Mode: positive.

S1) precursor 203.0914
- above 60% of base peak: 83.0496 [C5H7O+ loss of C4H8O4]
- 25-60%: 203.0907 [precursor]
- 5-25%: 55.0550 [C4H7+ loss of C5H8O5],101.0600 [C5H9O2+ loss of C4H6O3],113.0596 [C6H9O2+ loss of C3H6O3],127.0388 [C6H7O3+ loss of C3H8O2]
- below 5%: 58.9867,71.0499 [C4H7O+ loss of C5H8O4],90.0128,92.9245,95.0067
Interpretation: Ion C9H15O5+, likely [M+H]+ of C9H14O5; structure open. Class: Carboxylic acids and derivatives. Estimated probability 0.73. Eluted at 468 s.
Ranked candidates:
  11% CC(=O)OCC12COC(C)(OC1)OC2 as [M+H]+
  11% [3-(acetyloxymethyl)oxetan-3-yl]methyl acetate, CC(=O)OCC1(COC(C)=O)COC1 as [M+H]+
  10% CC(=O)OCC(CO)(CO)COC(C)=O as [M+H-H2O]+
  68% other

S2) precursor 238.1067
- above 60% of base peak: 136.0753 [C8H10NO+ loss of C4H6O3],172.0680,197.1283,238.1060 [precursor]
- 25-60%: 72.0813 [C4H10N+ loss of C8H6O4],165.0537 [C9H9O3+ loss of C3H7NO],171.0647 [C8H11O4+ loss of C4H5N],192.1008 [C11H14NO2+ loss of CH2O2],196.0684
- 5-25%: 98.0604 [C5H8NO+ loss of C7H8O3],153.0532 [C8H9O3+ loss of C4H7NO],154.0572,180.0648 [C9H10NO3+ loss of C3H6O],182.0807 [C9H12NO3+ loss of C3H4O]
Interpretation: Tentatively 3-(4-hydroxyphenyl)-2-(propanoylamino)propanoic acid, CCC(=O)NC(Cc1ccc(O)cc1)C(=O)O or a related isomer (C12H15NO4, [M+H]+). Class: Carboxylic acids and derivatives. Estimated probability 0.58. Eluted at 436 s.
Ranked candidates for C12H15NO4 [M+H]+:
  48% 3-(4-hydroxyphenyl)-2-(propanoylamino)propanoic acid, CCC(=O)NC(Cc1ccc(O)cc1)C(=O)O
  52% other

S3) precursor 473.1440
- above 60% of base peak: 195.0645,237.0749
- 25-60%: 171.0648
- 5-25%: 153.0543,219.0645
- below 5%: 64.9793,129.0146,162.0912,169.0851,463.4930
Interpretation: Possibly a dimer of the ion at 237.0749. Tentative formulas, best first: C21H27N2NaO7P+, score 0.25. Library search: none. Eluted at 468 s.

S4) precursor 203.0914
- above 60% of base peak: 83.0496 [C5H7O+ loss of C4H8O4]
- 25-60%: 203.0911 [precursor]
- 5-25%: 55.0550 [C4H7+ loss of C5H8O5],71.0499 [C4H7O+ loss of C5H8O4],101.0600 [C5H9O2+ loss of C4H6O3],113.0596 [C6H9O2+ loss of C3H6O3],127.0390 [C6H7O3+ loss of C3H8O2]
- below 5%: 65.9687,111.1391,161.0954
Interpretation: Ion C9H15O5+, likely [M+H]+ of C9H14O5; structure open. Class: Carboxylic acids and derivatives. Estimated probability 0.73. Eluted at 464 s.
Ranked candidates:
  11% CC(=O)OCC12COC(C)(OC1)OC2 as [M+H]+
  11% [3-(acetyloxymethyl)oxetan-3-yl]methyl acetate, CC(=O)OCC1(COC(C)=O)COC1 as [M+H]+
  10% CC(=O)OCC(CO)(CO)COC(C)=O as [M+H-H2O]+
  68% other

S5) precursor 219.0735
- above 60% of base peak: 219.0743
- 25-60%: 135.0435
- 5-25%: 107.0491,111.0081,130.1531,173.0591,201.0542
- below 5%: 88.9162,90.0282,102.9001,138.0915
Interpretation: Low-mass fragments fit 138.0915 C8H12NO+, 111.0081 C5H3O3+. No confident formula. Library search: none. Eluted at 460 s.

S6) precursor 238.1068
- above 60% of base peak: 136.0754 [C8H10NO+ loss of C4H6O3],197.1277,238.1064 [precursor]
- 25-60%: 72.0815 [C4H10N+ loss of C8H6O4],165.0538 [C9H9O3+ loss of C3H7NO],172.0680,192.1012 [C11H14NO2+ loss of CH2O2]
- 5-25%: 89.9950,120.0109,154.0572,171.0645 [C8H11O4+ loss of C4H5N],180.0647 [C9H10NO3+ loss of C3H6O],182.0806 [C9H12NO3+ loss of C3H4O],196.0677
Interpretation: Tentatively 3-(4-hydroxyphenyl)-2-(propanoylamino)propanoic acid, CCC(=O)NC(Cc1ccc(O)cc1)C(=O)O or a related isomer (C12H15NO4, [M+H]+). Class: Carboxylic acids and derivatives. Estimated probability 0.58. Eluted at 420 s.
Ranked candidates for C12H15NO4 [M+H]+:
  48% 3-(4-hydroxyphenyl)-2-(propanoylamino)propanoic acid, CCC(=O)NC(Cc1ccc(O)cc1)C(=O)O
  52% other

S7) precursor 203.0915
- above 60% of base peak: 83.0496 [C5H7O+ loss of C4H8O4]
- 25-60%: 203.0906 [precursor]
- 5-25%: 55.0551 [C4H7+ loss of C5H8O5],101.0598 [C5H9O2+ loss of C4H6O3],113.0594 [C6H9O2+ loss of C3H6O3],127.0390 [C6H7O3+ loss of C3H8O2]
- below 5%: 52.0493,91.8837,143.0687
Interpretation: Ion C9H15O5+, likely [M+H]+ of C9H14O5; structure open. Class: Carboxylic acids and derivatives. Estimated probability 0.73. Eluted at 460 s.
Ranked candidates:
  11% CC(=O)OCC12COC(C)(OC1)OC2 as [M+H]+
  11% [3-(acetyloxymethyl)oxetan-3-yl]methyl acetate, CC(=O)OCC1(COC(C)=O)COC1 as [M+H]+
  10% CC(=O)OCC(CO)(CO)COC(C)=O as [M+H-H2O]+
  68% other

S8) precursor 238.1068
- above 60% of base peak: 136.0753 [C8H10NO+ loss of C4H6O3],197.1280,238.1060 [precursor]
- 25-60%: 72.0814 [C4H10N+ loss of C8H6O4],165.0542 [C9H9O3+ loss of C3H7NO],171.0641 [C8H11O4+ loss of C4H5N],172.0679,182.0809 [C9H12NO3+ loss of C3H4O],192.1016 [C11H14NO2+ loss of CH2O2]
- 5-25%: 98.0600 [C5H8NO+ loss of C7H8O3],120.0111,154.0569,180.0650 [C9H10NO3+ loss of C3H6O],196.0681
Interpretation: Composition C12H16NO4+; not identified further. Class: Carboxylic acids and derivatives. Estimated probability 0.99. Eluted at 430 s.

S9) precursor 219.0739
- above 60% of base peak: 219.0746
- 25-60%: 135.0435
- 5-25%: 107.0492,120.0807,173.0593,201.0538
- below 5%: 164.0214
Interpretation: Low-mass fragments fit 120.0807 C8H10N+, 107.0492 C7H7O+. No confident formula. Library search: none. Eluted at 444 s.

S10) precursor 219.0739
- above 60% of base peak: 219.0747 [precursor]
- 25-60%: 135.0436 [C8H7O2+ loss of CH5N2NaO]
- 5-25%: 86.9793,90.9002,173.0601,201.0547
Interpretation: Best ion formula, uncertain: C9H12N2NaO3+. Estimated probability 0.51. Eluted at 446 s.

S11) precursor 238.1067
- above 60% of base peak: 136.0754 [C8H10NO+ loss of C4H6O3],197.1275,238.1062 [precursor]
- 25-60%: 72.0812 [C4H10N+ loss of C8H6O4],165.0542 [C9H9O3+ loss of C3H7NO],171.0652 [C8H11O4+ loss of C4H5N],172.0682,182.0807 [C9H12NO3+ loss of C3H4O],192.1008 [C11H14NO2+ loss of CH2O2]
- 5-25%: 153.0544 [C8H9O3+ loss of C4H7NO],154.0582,180.0649 [C9H10NO3+ loss of C3H6O],196.0677,220.0956 [C12H14NO3+ loss of H2O]
Interpretation: Composition C12H16NO4+; not identified further. Class: Carboxylic acids and derivatives. Estimated probability 0.99. Eluted at 429 s.

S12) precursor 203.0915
- above 60% of base peak: 83.0496 [C5H7O+ loss of C4H8O4]
- 25-60%: 203.0907 [precursor]
- 5-25%: 55.0552,71.0498 [C4H7O+ loss of C5H8O4],101.0602 [C5H9O2+ loss of C4H6O3],113.0600 [C6H9O2+ loss of C3H6O3],161.0958
- below 5%: 54.9749,95.0132,97.1304,128.9786
Interpretation: Ion C9H15O5+, likely [M+H]+ of C9H14O5; structure open. Class: Carboxylic acids and derivatives. Estimated probability 0.73. Eluted at 458 s.
Ranked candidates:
  11% CC(=O)OCC12COC(C)(OC1)OC2 as [M+H]+
  11% [3-(acetyloxymethyl)oxetan-3-yl]methyl acetate, CC(=O)OCC1(COC(C)=O)COC1 as [M+H]+
  10% CC(=O)OCC(CO)(CO)COC(C)=O as [M+H-H2O]+
  68% other

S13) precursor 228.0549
- above 60% of base peak: 87.0445 [C4H7O2+ loss of C4H9Cl2N],168.0335 [C6H12Cl2N+ loss of C2H4O2]
- 25-60%: 210.1305
- 5-25%: 70.0659 [C4H8N+ loss of C4H8Cl2O2],125.0707,126.0743,228.0536 [precursor]
- below 5%: 82.9766,126.8432
Interpretation: Tentatively 2-[bis(2-chloroethyl)amino]ethyl acetate, CC(=O)OCCN(CCCl)CCCl (C8H15Cl2NO2, [M+H]+). Class: Organonitrogen compounds. Estimated probability 0.68. Eluted at 454 s.
Ranked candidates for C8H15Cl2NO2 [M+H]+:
  68% 2-[bis(2-chloroethyl)amino]ethyl acetate, CC(=O)OCCN(CCCl)CCCl
  32% other

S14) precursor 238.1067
- above 60% of base peak: 136.0751 [C8H10NO+ loss of C4H6O3],172.0681,197.1277,238.1061 [precursor]
- 25-60%: 72.0813 [C4H10N+ loss of C8H6O4],171.0648 [C8H11O4+ loss of C4H5N],192.1014 [C11H14NO2+ loss of CH2O2],196.0684
- 5-25%: 120.0113,135.1421,154.0577,165.0537 [C9H9O3+ loss of C3H7NO],180.0645 [C9H10NO3+ loss of C3H6O],182.0806 [C9H12NO3+ loss of C3H4O]
Interpretation: Composition C12H16NO4+; not identified further. Class: Carboxylic acids and derivatives. Estimated probability 0.99. Eluted at 437 s.

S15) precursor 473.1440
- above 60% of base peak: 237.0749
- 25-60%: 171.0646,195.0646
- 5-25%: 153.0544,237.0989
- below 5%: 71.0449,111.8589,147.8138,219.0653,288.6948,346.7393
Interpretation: Possibly a dimer of the ion at 237.0749. Tentative formulas, best first: C24H25O10+, score 0.54. If right, neutral C24H24O10, [M+H]+. Under C24H25O10+: main product ions: 237.0749 C12H13O5+, 195.0646 C10H11O4+, 171.0646 C8H11O4+, 153.0544 C8H9O3+. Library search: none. Eluted at 471 s.

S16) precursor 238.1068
- above 60% of base peak: 136.0755 [C8H10NO+ loss of C4H6O3],172.0678,197.1280,238.1061 [precursor]
- 25-60%: 72.0815 [C4H10N+ loss of C8H6O4],171.0644 [C8H11O4+ loss of C4H5N],192.1008 [C11H14NO2+ loss of CH2O2],196.0685
- 5-25%: 120.0115,154.0578,165.0544 [C9H9O3+ loss of C3H7NO],180.0650 [C9H10NO3+ loss of C3H6O],182.0815 [C9H12NO3+ loss of C3H4O],195.0649 [C10H11O4+ loss of C2H5N]
Interpretation: Composition C12H16NO4+; not identified further. Class: Carboxylic acids and derivatives. Estimated probability 0.99. Eluted at 431 s.

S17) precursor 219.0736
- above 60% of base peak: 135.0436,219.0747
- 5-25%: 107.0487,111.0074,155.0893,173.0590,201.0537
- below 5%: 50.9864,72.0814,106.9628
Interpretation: Low-mass fragments fit 111.0074 C5H3O3+, 72.0814 C4H10N+. No confident formula. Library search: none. Eluted at 462 s.

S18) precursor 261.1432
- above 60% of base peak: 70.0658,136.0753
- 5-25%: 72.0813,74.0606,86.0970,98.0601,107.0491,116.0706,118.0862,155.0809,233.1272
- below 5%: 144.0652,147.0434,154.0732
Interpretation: Low-mass fragments fit 118.0862 C5H12NO2+, 116.0706 C5H10NO2+, 98.0601 C5H8NO+, 86.0970 C5H12N+, 74.0606 C3H8NO+, 72.0813 C4H10N+, 70.0658 C4H8N+. Tentative formulas, best first: C11H21N2O5+, score 0.35. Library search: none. Eluted at 419 s.

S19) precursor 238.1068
- above 60% of base peak: 136.0754 [C8H10NO+ loss of C4H6O3],172.0679,197.1277,238.1063 [precursor]
- 25-60%: 72.0814 [C4H10N+ loss of C8H6O4],171.0646 [C8H11O4+ loss of C4H5N],182.0804 [C9H12NO3+ loss of C3H4O],192.1007 [C11H14NO2+ loss of CH2O2]
- 5-25%: 98.0602 [C5H8NO+ loss of C7H8O3],120.0110,154.0576,165.0538 [C9H9O3+ loss of C3H7NO],180.0646 [C9H10NO3+ loss of C3H6O],196.0682
Interpretation: Composition C12H16NO4+; not identified further. Class: Carboxylic acids and derivatives. Estimated probability 0.99. Eluted at 424 s.

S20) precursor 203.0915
- above 60% of base peak: 83.0496 [C5H7O+ loss of C4H8O4]
- 25-60%: 203.0908 [precursor]
- 5-25%: 55.0550 [C4H7+ loss of C5H8O5],71.0497 [C4H7O+ loss of C5H8O4],113.0597 [C6H9O2+ loss of C3H6O3],127.0390 [C6H7O3+ loss of C3H8O2]
- below 5%: 101.0600 [C5H9O2+ loss of C4H6O3]
Interpretation: Ion C9H15O5+, likely [M+H]+ of C9H14O5; structure open. Class: Carboxylic acids and derivatives. Estimated probability 0.74. Eluted at 467 s.
Ranked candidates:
  11% CC(=O)OCC12COC(C)(OC1)OC2 as [M+H]+
  11% [3-(acetyloxymethyl)oxetan-3-yl]methyl acetate, CC(=O)OCC1(COC(C)=O)COC1 as [M+H]+
  10% CC(=O)OCC(CO)(CO)COC(C)=O as [M+H-H2O]+
  68% other

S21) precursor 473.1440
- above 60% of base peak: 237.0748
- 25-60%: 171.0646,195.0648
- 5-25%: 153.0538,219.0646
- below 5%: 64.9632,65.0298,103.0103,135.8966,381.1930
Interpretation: Possibly a dimer of the ion at 237.0748. Tentative formulas, best first: C24H25O10+, score 0.46. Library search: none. Eluted at 469 s.

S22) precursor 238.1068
- above 60% of base peak: 136.0753 [C8H10NO+ loss of C4H6O3],172.0678,197.1278,238.1060 [precursor]
- 25-60%: 72.0815 [C4H10N+ loss of C8H6O4],171.0639 [C8H11O4+ loss of C4H5N],192.1005 [C11H14NO2+ loss of CH2O2]
- 5-25%: 120.0112,154.0578,165.0541 [C9H9O3+ loss of C3H7NO],180.0649 [C9H10NO3+ loss of C3H6O],182.0809 [C9H12NO3+ loss of C3H4O],196.0683,220.0964 [C12H14NO3+ loss of H2O]
Interpretation: Composition C12H16NO4+; not identified further. Class: Carboxylic acids and derivatives. Estimated probability 0.99. Eluted at 426 s.

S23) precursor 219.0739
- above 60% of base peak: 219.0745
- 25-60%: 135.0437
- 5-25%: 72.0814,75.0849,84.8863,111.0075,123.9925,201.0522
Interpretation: Low-mass fragments fit 111.0075 C5H3O3+, 72.0814 C4H10N+. No confident formula. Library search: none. Eluted at 438 s.

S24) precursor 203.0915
- above 60% of base peak: 83.0495 [C5H7O+ loss of C4H8O4]
- 25-60%: 203.0904 [precursor]
- 5-25%: 55.0551 [C4H7+ loss of C5H8O5],101.0597 [C5H9O2+ loss of C4H6O3],113.0599 [C6H9O2+ loss of C3H6O3],127.0383 [C6H7O3+ loss of C3H8O2]
- below 5%: 53.9478,71.0497 [C4H7O+ loss of C5H8O4],140.8475,143.0707 [C7H11O3+ loss of C2H4O2],161.0800 [C7H13O4+ loss of C2H2O],179.9033
Interpretation: Ion C9H15O5+, likely [M+H]+ of C9H14O5; structure open. Class: Carboxylic acids and derivatives. Estimated probability 0.73. Eluted at 461 s.
Ranked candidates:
  11% CC(=O)OCC12COC(C)(OC1)OC2 as [M+H]+
  11% [3-(acetyloxymethyl)oxetan-3-yl]methyl acetate, CC(=O)OCC1(COC(C)=O)COC1 as [M+H]+
  10% CC(=O)OCC(CO)(CO)COC(C)=O as [M+H-H2O]+
  68% other

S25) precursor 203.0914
- above 60% of base peak: 83.0496 [C5H7O+ loss of C4H8O4]
- 25-60%: 203.0903 [precursor]
- 5-25%: 55.0550 [C4H7+ loss of C5H8O5],113.0595 [C6H9O2+ loss of C3H6O3]
- below 5%: 101.0596,127.0386 [C6H7O3+ loss of C3H8O2],161.0807 [C7H13O4+ loss of C2H2O]
Interpretation: Ion C9H15O5+, likely [M+H]+ of C9H14O5; structure open. Class: Carboxylic acids and derivatives. Estimated probability 0.74. Eluted at 465 s.
Ranked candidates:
  11% CC(=O)OCC12COC(C)(OC1)OC2 as [M+H]+
  11% [3-(acetyloxymethyl)oxetan-3-yl]methyl acetate, CC(=O)OCC1(COC(C)=O)COC1 as [M+H]+
  10% CC(=O)OCC(CO)(CO)COC(C)=O as [M+H-H2O]+
  68% other

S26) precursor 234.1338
- above 60% of base peak: 86.0604 [C4H8NO+ loss of C6H12O4]
- 25-60%: 90.0554 [C3H8NO2+ loss of C7H12O3],104.0705 [C4H10NO2+ loss of C6H10O3],150.0770,178.0600,198.1125 [C10H16NO3+ loss of 2 H2O],216.1215 [C10H18NO4+ loss of H2O],234.1324 [precursor]
- 5-25%: 87.0447 [C4H7O2+ loss of C6H13NO3],91.8831,119.0610,119.0853 [C9H11+ loss of CH9NO5],130.0496 [C5H8NO3+ loss of C5H12O2],203.1071
Interpretation: Tentatively Hopantenic acid, CC(C)(CO)C(O)C(=O)NCCCC(=O)O (C10H19NO5, [M+H]+). Class: Carboxylic acids and derivatives. Estimated probability 0.66. Eluted at 472 s.
Ranked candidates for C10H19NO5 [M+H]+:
  66% Hopantenic acid, CC(C)(CO)C(O)C(=O)NCCCC(=O)O
  34% other

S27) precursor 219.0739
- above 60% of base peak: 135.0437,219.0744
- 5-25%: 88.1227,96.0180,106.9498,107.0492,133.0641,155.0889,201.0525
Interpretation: Low-mass fragments fit 107.0492 C7H7O+, 96.0180 C3H2N3O+. No confident formula. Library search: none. Eluted at 441 s.

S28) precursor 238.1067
- above 60% of base peak: 136.0754 [C8H10NO+ loss of C4H6O3],172.0678,197.1279,238.1060 [precursor]
- 25-60%: 72.0815 [C4H10N+ loss of C8H6O4],165.0540 [C9H9O3+ loss of C3H7NO],171.0643 [C8H11O4+ loss of C4H5N],192.1015 [C11H14NO2+ loss of CH2O2],196.0675
- 5-25%: 153.0538 [C8H9O3+ loss of C4H7NO],154.0576,180.0647 [C9H10NO3+ loss of C3H6O],182.0807 [C9H12NO3+ loss of C3H4O],220.0966 [C12H14NO3+ loss of H2O]
Interpretation: Ion C12H16NO4+, likely [M+H]+ of C12H15NO4; structure open. Class: Carboxylic acids and derivatives. Estimated probability 0.90. Eluted at 438 s.
Ranked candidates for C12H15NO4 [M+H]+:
  20% 3-(4-hydroxyphenyl)-2-(propanoylamino)propanoic acid, CCC(=O)NC(Cc1ccc(O)cc1)C(=O)O
  80% other

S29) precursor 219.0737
- above 60% of base peak: 219.0744 [precursor]
- 25-60%: 135.0435 [C8H7O2+ loss of CH5N2NaO]
- 5-25%: 201.0547
- below 5%: 53.0191
Interpretation: Best ion formula, uncertain: C9H12N2NaO3+. Estimated probability 0.51. Eluted at 450 s.

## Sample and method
Organism: Streptomyces coelicolor
Acquired on: Diones UltiMate 3000
Preparation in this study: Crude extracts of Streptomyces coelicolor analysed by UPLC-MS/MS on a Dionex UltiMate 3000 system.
Dataset: Streptomyces data August 2019
Keywords: Streptomyces
